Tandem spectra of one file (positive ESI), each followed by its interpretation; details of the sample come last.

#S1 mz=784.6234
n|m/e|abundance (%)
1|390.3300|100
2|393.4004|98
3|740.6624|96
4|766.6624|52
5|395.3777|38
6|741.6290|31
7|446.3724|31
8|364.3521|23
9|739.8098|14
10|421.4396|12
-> Tentative composition C45H87NO7P+. This scan alone may not settle the call. RT = 24.2 min

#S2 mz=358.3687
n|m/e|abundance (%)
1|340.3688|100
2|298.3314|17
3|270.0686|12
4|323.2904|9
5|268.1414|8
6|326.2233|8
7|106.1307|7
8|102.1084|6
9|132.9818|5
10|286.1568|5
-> Tentative composition C22H48NO2+. Some main peaks are unassigned, so the spectrum may be mixed. RT = 24.2 min

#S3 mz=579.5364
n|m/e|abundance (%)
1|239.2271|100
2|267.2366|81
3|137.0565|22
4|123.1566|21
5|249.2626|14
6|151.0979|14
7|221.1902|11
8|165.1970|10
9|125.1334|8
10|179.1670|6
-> The ion is C37H71O4+. This scan alone may not settle the call. Some main peaks are unassigned, so the spectrum may be mixed. RT = 24.4 min

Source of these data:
Species: Homo sapiens
Mass spectrometer: LTQ Orbitrap Velos
Material: cells
Treatment: viral protein NSP10 plasmid
Strain: HEK293T
Time: 48 h
Study: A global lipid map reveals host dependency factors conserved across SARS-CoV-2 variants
